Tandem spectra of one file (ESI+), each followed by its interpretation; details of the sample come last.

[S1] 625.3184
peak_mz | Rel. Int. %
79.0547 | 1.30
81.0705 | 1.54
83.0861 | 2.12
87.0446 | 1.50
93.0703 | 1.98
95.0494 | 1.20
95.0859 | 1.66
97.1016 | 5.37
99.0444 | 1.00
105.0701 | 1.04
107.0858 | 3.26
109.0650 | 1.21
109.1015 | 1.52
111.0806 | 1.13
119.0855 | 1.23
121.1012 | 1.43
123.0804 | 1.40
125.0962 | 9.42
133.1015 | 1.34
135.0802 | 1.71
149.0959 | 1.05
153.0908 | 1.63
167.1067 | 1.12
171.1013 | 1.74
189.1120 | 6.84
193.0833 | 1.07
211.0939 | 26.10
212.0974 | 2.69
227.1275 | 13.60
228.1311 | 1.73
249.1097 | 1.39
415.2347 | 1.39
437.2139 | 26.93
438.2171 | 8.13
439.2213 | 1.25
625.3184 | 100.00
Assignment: Ion formula probably C30H50NaO12+. Elutes at 295 s.
Peak formulas, by exact mass: 625.3184 C30H50NaO12+ precursor | 437.2139 C21H34NaO8+ | 415.2347 C21H35O8+ | 249.1097 C12H18NaO4+ | 227.1275 C12H19O4+ | 211.0939 C9H16NaO4+ | 189.1120 C9H17O4+ | 171.1013 C9H15O3+ | 167.1067 C10H15O2+ | 153.0908 C9H13O2+ | 135.0802 C9H11O+ | 125.0962 C8H13O+ | 123.0804 C8H11O+ | 121.1012 C9H13+ | 119.0855 C9H11+ | 111.0806 C7H11O+ | 109.1015 C8H13+ | 109.0650 C7H9O+ | 107.0858 C8H11+ | 97.1016 C7H13+ | 95.0859 C7H11+ | 95.0494 C6H7O+ | 93.0703 C7H9+ | 87.0446 C4H7O2+ | 83.0861 C6H11+ | 81.0705 C6H9+ | 79.0547 C6H7+

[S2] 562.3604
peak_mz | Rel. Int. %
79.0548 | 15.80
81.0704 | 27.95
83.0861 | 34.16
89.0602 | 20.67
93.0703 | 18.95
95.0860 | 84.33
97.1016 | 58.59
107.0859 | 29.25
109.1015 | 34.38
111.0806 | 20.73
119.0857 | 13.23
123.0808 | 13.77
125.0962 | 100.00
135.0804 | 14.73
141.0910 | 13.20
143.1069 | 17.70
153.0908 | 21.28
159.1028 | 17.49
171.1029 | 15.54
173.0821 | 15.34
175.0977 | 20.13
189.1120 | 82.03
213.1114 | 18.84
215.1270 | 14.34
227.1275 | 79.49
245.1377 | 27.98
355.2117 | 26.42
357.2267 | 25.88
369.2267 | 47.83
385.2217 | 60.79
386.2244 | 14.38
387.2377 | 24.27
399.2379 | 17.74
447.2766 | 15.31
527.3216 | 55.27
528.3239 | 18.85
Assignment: Ion formula probably C28H52NO10+. Elutes at 295 s.
Peak formulas, by exact mass: 527.3216 C28H47O9+ (loss of H2O + NH3) | 447.2766 C26H39O6+ | 399.2379 C21H35O7+ | 387.2377 C20H35O7+ | 385.2217 C20H33O7+ | 369.2267 C20H33O6+ | 357.2267 C19H33O6+ | 355.2117 C19H31O6+ | 245.1377 C12H21O5+ | 227.1275 C12H19O4+ | 215.1270 C11H19O4+ | 213.1114 C11H17O4+ | 189.1120 C9H17O4+ | 153.0908 C9H13O2+ | 143.1069 C8H15O2+ | 141.0910 C8H13O2+ | 135.0804 C9H11O+ | 125.0962 C8H13O+ | 123.0808 C8H11O+ | 119.0857 C9H11+ | 111.0806 C7H11O+ | 109.1015 C8H13+ | 107.0859 C8H11+ | 97.1016 C7H13+ | 95.0860 C7H11+ | 93.0703 C7H9+ | 89.0602 C4H9O2+ | 83.0861 C6H11+ | 81.0704 C6H9+ | 79.0548 C6H7+

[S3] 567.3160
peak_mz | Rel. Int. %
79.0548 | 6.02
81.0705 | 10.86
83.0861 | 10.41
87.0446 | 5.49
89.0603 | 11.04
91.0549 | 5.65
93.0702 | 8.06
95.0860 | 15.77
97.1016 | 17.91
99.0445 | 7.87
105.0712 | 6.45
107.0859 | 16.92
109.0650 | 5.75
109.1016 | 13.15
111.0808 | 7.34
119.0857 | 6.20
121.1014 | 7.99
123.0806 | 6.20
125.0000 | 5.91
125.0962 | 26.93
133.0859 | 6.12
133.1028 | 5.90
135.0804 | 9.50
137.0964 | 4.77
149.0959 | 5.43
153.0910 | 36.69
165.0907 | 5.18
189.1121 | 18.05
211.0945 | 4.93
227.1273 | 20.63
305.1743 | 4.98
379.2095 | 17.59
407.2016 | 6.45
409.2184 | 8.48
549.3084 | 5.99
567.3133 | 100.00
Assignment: Likely formula C28H48O10 ([M+Na]+, ion C28H48NaO10+). Another ion of the same compound would help confirm this. Elutes at 295 s.
Peak formulas, by exact mass: 567.3133 C28H48NaO10+ precursor | 409.2184 C20H34NaO7+ | 379.2095 C19H32NaO6+ | 227.1273 C12H19O4+ | 211.0945 C9H16NaO4+ | 189.1121 C9H17O4+ | 165.0907 C10H13O2+ | 153.0910 C9H13O2+ | 149.0959 C10H13O+ | 137.0964 C9H13O+ | 135.0804 C9H11O+ | 125.0962 C8H13O+ | 123.0806 C8H11O+ | 121.1014 C9H13+ | 119.0857 C9H11+ | 111.0808 C7H11O+ | 109.1016 C8H13+ | 109.0650 C7H9O+ | 107.0859 C8H11+ | 99.0445 C5H7O2+ | 97.1016 C7H13+ | 95.0860 C7H11+ | 93.0702 C7H9+ | 91.0549 C7H7+ | 89.0603 C4H9O2+ | 87.0446 C4H7O2+ | 83.0861 C6H11+ | 81.0705 C6H9+ | 79.0548 C6H7+

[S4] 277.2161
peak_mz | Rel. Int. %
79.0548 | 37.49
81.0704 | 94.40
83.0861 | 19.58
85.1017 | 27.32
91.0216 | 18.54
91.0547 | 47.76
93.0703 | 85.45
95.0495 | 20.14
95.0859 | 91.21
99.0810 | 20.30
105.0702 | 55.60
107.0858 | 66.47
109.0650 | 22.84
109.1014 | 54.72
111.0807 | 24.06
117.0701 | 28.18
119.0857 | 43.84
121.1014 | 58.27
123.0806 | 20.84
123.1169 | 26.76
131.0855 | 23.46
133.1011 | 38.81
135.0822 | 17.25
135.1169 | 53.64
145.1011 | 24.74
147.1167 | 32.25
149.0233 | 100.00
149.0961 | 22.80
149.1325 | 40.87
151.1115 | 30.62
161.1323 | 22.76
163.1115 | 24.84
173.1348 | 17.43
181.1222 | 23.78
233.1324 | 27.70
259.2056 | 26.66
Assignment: Mass differences fit H2O to 259.2056. Low-mass fragments fit 161.1323 C12H17+, 149.1325 C11H17+, 147.1167 C11H15+, 145.1011 C11H13+, 135.1169 C10H15+, 131.0855 C10H11+, 123.1169 C9H15+, 121.1014 C9H13+, 119.0857 C9H11+, 117.0701 C9H9+, 111.0807 C7H11O+, 109.1014 C8H13+, 109.0650 C7H9O+, 107.0858 C8H11+, 105.0702 C8H9+, 99.0810 C6H11O+, 95.0859 C7H11+, 95.0495 C6H7O+, 93.0703 C7H9+, 91.0547 C7H7+, 85.1017 C6H13+, 83.0861 C6H11+, 81.0704 C6H9+, 79.0548 C6H7+. Formula: undetermined. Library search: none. Elutes at 295 s.

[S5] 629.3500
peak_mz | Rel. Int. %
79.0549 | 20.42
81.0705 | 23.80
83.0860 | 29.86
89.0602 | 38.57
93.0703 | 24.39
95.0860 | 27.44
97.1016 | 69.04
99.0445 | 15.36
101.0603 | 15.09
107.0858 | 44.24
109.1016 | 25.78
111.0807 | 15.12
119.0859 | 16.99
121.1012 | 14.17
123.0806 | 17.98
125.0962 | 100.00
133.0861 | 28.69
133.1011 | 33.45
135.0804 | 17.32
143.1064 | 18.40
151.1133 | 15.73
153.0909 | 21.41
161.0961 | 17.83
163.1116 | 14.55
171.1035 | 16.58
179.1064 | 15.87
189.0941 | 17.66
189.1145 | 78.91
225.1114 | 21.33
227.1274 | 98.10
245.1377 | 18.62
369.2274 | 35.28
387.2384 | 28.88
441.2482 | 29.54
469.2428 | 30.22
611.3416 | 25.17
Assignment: Ion formula probably C32H53O12+. A better scan would help confirm this. Elutes at 296 s.
Peak formulas, by exact mass: 611.3416 C32H51O11+ (loss of H2O) | 469.2428 C24H37O9+ | 441.2482 C23H37O8+ | 387.2384 C20H35O7+ | 369.2274 C20H33O6+ | 245.1377 C12H21O5+ | 227.1274 C12H19O4+ | 225.1114 C12H17O4+ | 179.1064 C11H15O2+ | 163.1116 C11H15O+ | 161.0961 C11H13O+ | 153.0909 C9H13O2+ | 143.1064 C8H15O2+ | 135.0804 C9H11O+ | 125.0962 C8H13O+ | 123.0806 C8H11O+ | 121.1012 C9H13+ | 119.0859 C9H11+ | 111.0807 C7H11O+ | 109.1016 C8H13+ | 107.0858 C8H11+ | 101.0603 C5H9O2+ | 99.0445 C5H7O2+ | 97.1016 C7H13+ | 95.0860 C7H11+ | 93.0703 C7H9+ | 89.0602 C4H9O2+ | 83.0860 C6H11+ | 81.0705 C6H9+ | 79.0549 C6H7+

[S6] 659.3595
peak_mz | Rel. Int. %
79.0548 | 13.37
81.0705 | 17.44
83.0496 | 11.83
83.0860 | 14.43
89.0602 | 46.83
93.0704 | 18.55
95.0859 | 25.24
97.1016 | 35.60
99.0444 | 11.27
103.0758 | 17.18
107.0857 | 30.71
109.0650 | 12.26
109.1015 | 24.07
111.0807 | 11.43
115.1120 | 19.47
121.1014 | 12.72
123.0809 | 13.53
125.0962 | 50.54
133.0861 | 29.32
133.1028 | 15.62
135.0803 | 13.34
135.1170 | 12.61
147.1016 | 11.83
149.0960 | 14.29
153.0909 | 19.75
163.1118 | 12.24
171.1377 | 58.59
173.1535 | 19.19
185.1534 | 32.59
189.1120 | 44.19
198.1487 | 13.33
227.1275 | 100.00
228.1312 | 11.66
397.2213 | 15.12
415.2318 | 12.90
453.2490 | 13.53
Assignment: Ion formula probably C31H56NaO13+. This spectrum alone may not be enough to confirm it. Elutes at 296 s.
Peak formulas, by exact mass: 227.1275 C12H19O4+ | 189.1120 C9H17O4+ | 185.1534 C11H21O2+ | 173.1535 C10H21O2+ | 171.1377 C10H19O2+ | 163.1118 C11H15O+ | 153.0909 C9H13O2+ | 149.0960 C10H13O+ | 147.1016 C7H15O3+ | 135.1170 C10H15+ | 135.0803 C9H11O+ | 125.0962 C8H13O+ | 123.0809 C8H11O+ | 121.1014 C9H13+ | 115.1120 C7H15O+ | 111.0807 C7H11O+ | 109.1015 C8H13+ | 109.0650 C7H9O+ | 107.0857 C8H11+ | 103.0758 C5H11O2+ | 99.0444 C5H7O2+ | 97.1016 C7H13+ | 95.0859 C7H11+ | 93.0704 C7H9+ | 89.0602 C4H9O2+ | 83.0860 C6H11+ | 83.0496 C5H7O+ | 81.0705 C6H9+ | 79.0548 C6H7+

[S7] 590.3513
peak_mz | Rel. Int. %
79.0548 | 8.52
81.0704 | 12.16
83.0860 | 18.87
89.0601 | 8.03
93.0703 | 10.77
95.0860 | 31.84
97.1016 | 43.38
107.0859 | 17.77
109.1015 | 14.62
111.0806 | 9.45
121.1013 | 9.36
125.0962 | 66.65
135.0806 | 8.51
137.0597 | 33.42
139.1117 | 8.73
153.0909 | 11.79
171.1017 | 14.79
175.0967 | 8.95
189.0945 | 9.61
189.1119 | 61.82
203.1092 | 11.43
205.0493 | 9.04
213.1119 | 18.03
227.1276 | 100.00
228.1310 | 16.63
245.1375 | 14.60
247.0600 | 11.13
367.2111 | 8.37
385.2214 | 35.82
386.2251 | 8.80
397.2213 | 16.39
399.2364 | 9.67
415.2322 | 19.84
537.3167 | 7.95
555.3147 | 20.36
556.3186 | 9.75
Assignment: Ion formula probably C29H52NO11+. Elutes at 296 s.
Peak formulas, by exact mass: 555.3147 C29H47O10+ (loss of H2O + NH3) | 415.2322 C21H35O8+ | 399.2364 C21H35O7+ | 397.2213 C21H33O7+ | 385.2214 C20H33O7+ | 367.2111 C20H31O6+ | 247.0600 C13H11O5+ | 245.1375 C12H21O5+ | 227.1276 C12H19O4+ | 213.1119 C11H17O4+ | 205.0493 C11H9O4+ | 189.1119 C9H17O4+ | 175.0967 C8H15O4+ | 171.1017 C9H15O3+ | 153.0909 C9H13O2+ | 139.1117 C9H15O+ | 137.0597 C8H9O2+ | 135.0806 C9H11O+ | 125.0962 C8H13O+ | 121.1013 C9H13+ | 111.0806 C7H11O+ | 109.1015 C8H13+ | 107.0859 C8H11+ | 97.1016 C7H13+ | 95.0860 C7H11+ | 93.0703 C7H9+ | 89.0601 C4H9O2+ | 83.0860 C6H11+ | 81.0704 C6H9+ | 79.0548 C6H7+

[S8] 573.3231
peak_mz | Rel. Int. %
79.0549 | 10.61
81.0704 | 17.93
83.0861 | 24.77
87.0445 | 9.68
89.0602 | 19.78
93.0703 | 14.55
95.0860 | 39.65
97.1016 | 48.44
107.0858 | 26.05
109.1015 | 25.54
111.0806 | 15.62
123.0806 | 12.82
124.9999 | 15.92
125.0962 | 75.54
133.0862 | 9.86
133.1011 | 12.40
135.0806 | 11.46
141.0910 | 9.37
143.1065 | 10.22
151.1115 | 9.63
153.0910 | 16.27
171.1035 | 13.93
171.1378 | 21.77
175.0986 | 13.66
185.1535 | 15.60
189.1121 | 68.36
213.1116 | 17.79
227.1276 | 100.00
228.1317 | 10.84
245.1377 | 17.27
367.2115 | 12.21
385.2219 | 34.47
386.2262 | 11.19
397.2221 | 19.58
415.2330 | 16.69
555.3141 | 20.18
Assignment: Mass differences fit H2O to 555.3141. Low-mass fragments fit 123.0806 C8H11O+, 111.0806 C7H11O+, 109.1015 C8H13+, 107.0858 C8H11+, 97.1016 C7H13+, 95.0860 C7H11+, 93.0703 C7H9+, 89.0602 C4H9O2+, 87.0445 C4H7O2+, 83.0861 C6H11+, 81.0704 C6H9+, 79.0549 C6H7+. Ranked ion formulas (unconfirmed): C27H50NaO11+ (score 0.40, explains 100%). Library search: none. Elutes at 296 s.

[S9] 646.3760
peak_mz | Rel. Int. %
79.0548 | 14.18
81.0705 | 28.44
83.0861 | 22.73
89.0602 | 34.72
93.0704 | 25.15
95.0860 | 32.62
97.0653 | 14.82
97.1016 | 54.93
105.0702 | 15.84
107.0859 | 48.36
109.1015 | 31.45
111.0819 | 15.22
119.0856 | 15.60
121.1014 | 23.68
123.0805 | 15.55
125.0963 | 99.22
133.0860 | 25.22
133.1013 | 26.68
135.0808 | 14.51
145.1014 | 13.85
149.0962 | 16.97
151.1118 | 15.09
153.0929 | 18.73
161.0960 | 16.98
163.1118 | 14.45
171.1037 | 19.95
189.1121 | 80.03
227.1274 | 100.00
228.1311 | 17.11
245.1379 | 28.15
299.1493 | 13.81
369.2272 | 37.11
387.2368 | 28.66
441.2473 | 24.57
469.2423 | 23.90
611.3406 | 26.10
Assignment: Ion formula probably C32H56NO12+. Another ion of the same compound would help confirm this. Elutes at 296 s.
Peak formulas, by exact mass: 611.3406 C32H51O11+ (loss of H2O + NH3) | 469.2423 C24H37O9+ | 441.2473 C23H37O8+ | 387.2368 C20H35O7+ | 369.2272 C20H33O6+ | 299.1493 C15H23O6+ | 245.1379 C12H21O5+ | 227.1274 C12H19O4+ | 189.1121 C9H17O4+ | 171.1037 C12H13N+• | 163.1118 C11H15O+ | 161.0960 C11H13O+ | 151.1118 C10H15O+ | 149.0962 C10H13O+ | 145.1014 C11H13+ | 135.0808 C9H11O+ | 125.0963 C8H13O+ | 123.0805 C8H11O+ | 121.1014 C9H13+ | 119.0856 C9H11+ | 109.1015 C8H13+ | 107.0859 C8H11+ | 105.0702 C8H9+ | 97.1016 C7H13+ | 97.0653 C6H9O+ | 95.0860 C7H11+ | 93.0704 C7H9+ | 89.0602 C4H9O2+ | 83.0861 C6H11+ | 81.0705 C6H9+ | 79.0548 C6H7+

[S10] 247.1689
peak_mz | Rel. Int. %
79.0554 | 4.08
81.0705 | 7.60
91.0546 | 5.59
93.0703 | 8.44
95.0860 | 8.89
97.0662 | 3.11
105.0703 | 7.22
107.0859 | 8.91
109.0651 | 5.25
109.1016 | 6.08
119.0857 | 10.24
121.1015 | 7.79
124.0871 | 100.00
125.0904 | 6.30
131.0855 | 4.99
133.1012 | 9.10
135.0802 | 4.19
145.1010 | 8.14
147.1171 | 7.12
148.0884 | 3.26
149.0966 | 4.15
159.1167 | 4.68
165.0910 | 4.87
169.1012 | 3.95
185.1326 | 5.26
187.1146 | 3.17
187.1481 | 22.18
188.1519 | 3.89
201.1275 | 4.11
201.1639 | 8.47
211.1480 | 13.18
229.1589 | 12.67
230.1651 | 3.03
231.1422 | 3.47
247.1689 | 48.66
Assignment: Composition C16H23O2+; not identified further. Elutes at 297 s.

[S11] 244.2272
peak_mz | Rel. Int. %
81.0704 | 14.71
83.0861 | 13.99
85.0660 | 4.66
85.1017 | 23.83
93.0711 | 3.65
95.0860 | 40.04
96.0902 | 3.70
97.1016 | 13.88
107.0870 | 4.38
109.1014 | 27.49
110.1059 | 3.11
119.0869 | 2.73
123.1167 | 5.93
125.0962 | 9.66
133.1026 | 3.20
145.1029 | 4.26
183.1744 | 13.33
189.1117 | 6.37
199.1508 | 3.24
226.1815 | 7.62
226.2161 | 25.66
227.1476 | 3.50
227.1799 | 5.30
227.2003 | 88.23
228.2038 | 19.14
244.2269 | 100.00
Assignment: Tentatively N-lauroylethanolamine, CCCCCCCCCCCC(=O)NCCO or a related isomer (C14H29NO2, [M+H]+). Class: Organonitrogen compounds. Elutes at 297 s.
Ranked candidates for C14H29NO2 [M+H]+: N-lauroylethanolamine, CCCCCCCCCCCC(=O)NCCO: 0.51 | N-(3-hydroxypropyl)undecanamide, CCCCCCCCCCC(=O)NCCCO: 0.11 | 2-aminoethyl dodecanoate, CCCCCCCCCCCC(=O)OCCN: 0.05 | something else: 0.33
Peak formulas, by exact mass: 244.2269 C14H30NO2+ precursor | 227.2003 C14H27O2+ (loss of NH3) | 226.2161 C14H28NO+ (loss of H2O) | 183.1744 C12H23O+ (loss of C2H7NO) | 125.0962 C8H13O+ | 123.1167 C9H15+ | 109.1014 C8H13+ | 97.1016 C7H13+ | 95.0860 C7H11+ | 85.1017 C6H13+ | 83.0861 C6H11+ | 81.0704 C6H9+

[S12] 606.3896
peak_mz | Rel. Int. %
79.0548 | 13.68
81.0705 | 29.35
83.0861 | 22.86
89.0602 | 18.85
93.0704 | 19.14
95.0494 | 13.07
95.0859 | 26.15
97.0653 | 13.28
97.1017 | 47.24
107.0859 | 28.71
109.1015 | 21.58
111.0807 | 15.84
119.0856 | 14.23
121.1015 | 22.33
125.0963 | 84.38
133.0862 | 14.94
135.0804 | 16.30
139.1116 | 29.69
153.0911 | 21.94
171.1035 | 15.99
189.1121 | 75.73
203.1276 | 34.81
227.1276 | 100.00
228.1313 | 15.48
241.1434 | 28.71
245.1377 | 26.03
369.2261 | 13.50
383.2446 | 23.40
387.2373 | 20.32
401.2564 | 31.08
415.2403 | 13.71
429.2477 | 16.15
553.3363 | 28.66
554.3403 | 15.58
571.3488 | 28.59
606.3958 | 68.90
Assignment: Low-mass fragments fit 121.1015 C9H13+, 119.0856 C9H11+, 111.0807 C7H11O+, 109.1015 C8H13+, 107.0859 C8H11+, 97.1017 C7H13+, 97.0653 C6H9O+, 95.0859 C7H11+, 95.0494 C6H7O+, 93.0704 C7H9+, 89.0602 C4H9O2+, 83.0861 C6H11+, 81.0705 C6H9+, 79.0548 C6H7+. Formula: undetermined. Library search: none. Elutes at 297 s.

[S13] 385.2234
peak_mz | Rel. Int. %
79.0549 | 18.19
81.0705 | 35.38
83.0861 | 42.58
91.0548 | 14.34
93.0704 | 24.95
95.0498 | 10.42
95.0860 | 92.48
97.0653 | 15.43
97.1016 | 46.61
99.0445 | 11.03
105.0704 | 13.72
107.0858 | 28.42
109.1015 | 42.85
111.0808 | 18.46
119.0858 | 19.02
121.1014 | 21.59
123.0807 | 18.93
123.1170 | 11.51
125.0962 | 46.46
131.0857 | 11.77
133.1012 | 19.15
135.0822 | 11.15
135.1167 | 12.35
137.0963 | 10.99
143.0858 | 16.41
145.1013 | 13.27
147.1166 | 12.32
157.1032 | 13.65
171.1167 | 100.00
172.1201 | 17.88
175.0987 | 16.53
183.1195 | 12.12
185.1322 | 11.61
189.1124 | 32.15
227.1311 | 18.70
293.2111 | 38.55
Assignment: Ion formula probably C20H33O7+. A better scan would help confirm this. Elutes at 298 s.
Peak formulas, by exact mass: 293.2111 C18H29O3+ (loss of C2H4O4) | 189.1124 C9H17O4+ | 185.1322 C14H17+ | 171.1167 C13H15+ | 147.1166 C11H15+ | 145.1013 C11H13+ | 143.0858 C11H11+ | 137.0963 C9H13O+ | 135.1167 C10H15+ | 131.0857 C10H11+ | 125.0962 C8H13O+ | 123.1170 C9H15+ | 123.0807 C8H11O+ | 121.1014 C9H13+ | 119.0858 C9H11+ | 111.0808 C7H11O+ | 109.1015 C8H13+ | 107.0858 C8H11+ | 105.0704 C8H9+ | 99.0445 C5H7O2+ | 97.1016 C7H13+ | 97.0653 C6H9O+ | 95.0860 C7H11+ | 95.0498 C6H7O+ | 93.0704 C7H9+ | 91.0548 C7H7+ | 83.0861 C6H11+ | 81.0705 C6H9+ | 79.0549 C6H7+

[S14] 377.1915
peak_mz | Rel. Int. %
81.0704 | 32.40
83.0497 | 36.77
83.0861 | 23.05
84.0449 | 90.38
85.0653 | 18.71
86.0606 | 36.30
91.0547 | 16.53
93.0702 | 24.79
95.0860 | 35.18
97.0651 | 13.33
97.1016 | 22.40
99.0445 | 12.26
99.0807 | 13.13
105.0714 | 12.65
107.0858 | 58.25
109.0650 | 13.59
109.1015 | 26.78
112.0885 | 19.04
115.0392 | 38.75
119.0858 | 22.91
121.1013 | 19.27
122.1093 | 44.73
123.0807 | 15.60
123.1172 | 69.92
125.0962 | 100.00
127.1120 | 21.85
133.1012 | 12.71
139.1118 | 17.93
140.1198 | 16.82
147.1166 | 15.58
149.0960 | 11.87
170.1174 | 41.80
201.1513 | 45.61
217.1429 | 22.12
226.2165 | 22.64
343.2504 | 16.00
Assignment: Ion formula probably C19H30NaO6+. Another ion of the same compound would help confirm this. Elutes at 298 s.
Peak formulas, by exact mass: 217.1429 C11H21O4+ | 149.0960 C10H13O+ | 147.1166 C11H15+ | 139.1118 C9H15O+ | 127.1120 C8H15O+ | 125.0962 C8H13O+ | 123.1172 C9H15+ | 123.0807 C8H11O+ | 121.1013 C9H13+ | 119.0858 C9H11+ | 115.0392 C5H7O3+ | 109.1015 C8H13+ | 109.0650 C7H9O+ | 107.0858 C8H11+ | 99.0807 C6H11O+ | 99.0445 C5H7O2+ | 97.1016 C7H13+ | 97.0651 C6H9O+ | 95.0860 C7H11+ | 93.0702 C7H9+ | 91.0547 C7H7+ | 85.0653 C5H9O+ | 83.0861 C6H11+ | 83.0497 C5H7O+ | 81.0704 C6H9+

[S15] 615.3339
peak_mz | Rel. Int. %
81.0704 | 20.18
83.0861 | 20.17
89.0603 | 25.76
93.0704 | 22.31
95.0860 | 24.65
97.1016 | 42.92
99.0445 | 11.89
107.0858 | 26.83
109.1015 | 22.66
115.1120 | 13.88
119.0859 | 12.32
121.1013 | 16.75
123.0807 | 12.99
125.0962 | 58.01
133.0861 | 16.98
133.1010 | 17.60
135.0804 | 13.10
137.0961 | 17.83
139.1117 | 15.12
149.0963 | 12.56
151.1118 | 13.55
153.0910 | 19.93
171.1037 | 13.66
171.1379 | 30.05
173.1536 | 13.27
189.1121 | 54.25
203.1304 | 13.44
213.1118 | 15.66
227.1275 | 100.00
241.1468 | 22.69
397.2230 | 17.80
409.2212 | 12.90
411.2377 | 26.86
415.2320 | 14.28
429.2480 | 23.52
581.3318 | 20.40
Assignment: Low-mass fragments fit 123.0807 C8H11O+, 121.1013 C9H13+, 119.0859 C9H11+, 115.1120 C7H15O+, 109.1015 C8H13+, 107.0858 C8H11+, 99.0445 C5H7O2+, 97.1016 C7H13+, 95.0860 C7H11+, 93.0704 C7H9+, 89.0603 C4H9O2+, 83.0861 C6H11+, 81.0704 C6H9+. Ranked ion formulas (unconfirmed): C31H51O12+ (score 0.08, explains 96%). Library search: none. Elutes at 298 s.

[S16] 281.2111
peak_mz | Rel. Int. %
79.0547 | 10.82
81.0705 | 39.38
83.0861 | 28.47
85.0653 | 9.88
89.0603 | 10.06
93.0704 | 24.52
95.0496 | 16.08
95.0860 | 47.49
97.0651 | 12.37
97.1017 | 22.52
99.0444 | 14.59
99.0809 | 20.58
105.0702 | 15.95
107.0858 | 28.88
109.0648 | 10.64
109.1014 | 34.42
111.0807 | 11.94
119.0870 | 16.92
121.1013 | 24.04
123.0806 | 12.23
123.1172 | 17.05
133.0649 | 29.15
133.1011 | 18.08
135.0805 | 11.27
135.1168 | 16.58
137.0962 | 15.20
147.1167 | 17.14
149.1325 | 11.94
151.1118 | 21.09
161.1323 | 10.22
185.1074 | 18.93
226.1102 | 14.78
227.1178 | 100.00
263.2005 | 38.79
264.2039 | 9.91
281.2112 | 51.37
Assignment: Likely formula C17H28O3 ([M+H]+, ion C17H29O3+). Elutes at 299 s.
Peak formulas, by exact mass: 281.2112 C17H29O3+ precursor | 263.2005 C17H27O2+ (loss of H2O) | 161.1323 C12H17+ | 151.1118 C10H15O+ | 149.1325 C11H17+ | 147.1167 C11H15+ | 137.0962 C9H13O+ | 135.1168 C10H15+ | 135.0805 C9H11O+ | 133.0649 C9H9O+ | 123.1172 C9H15+ | 123.0806 C8H11O+ | 121.1013 C9H13+ | 111.0807 C7H11O+ | 109.1014 C8H13+ | 109.0648 C7H9O+ | 107.0858 C8H11+ | 105.0702 C8H9+ | 99.0809 C6H11O+ | 99.0444 C5H7O2+ | 97.1017 C7H13+ | 97.0651 C6H9O+ | 95.0860 C7H11+ | 95.0496 C6H7O+ | 93.0704 C7H9+ | 85.0653 C5H9O+ | 83.0861 C6H11+ | 81.0705 C6H9+ | 79.0547 C6H7+

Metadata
Listed for the study as a whole: Homo sapiens, environmental samples
MS platform: Orbitrap (Q-Exactive)
Study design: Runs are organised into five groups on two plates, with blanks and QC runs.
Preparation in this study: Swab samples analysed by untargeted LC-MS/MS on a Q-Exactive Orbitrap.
Material: swab
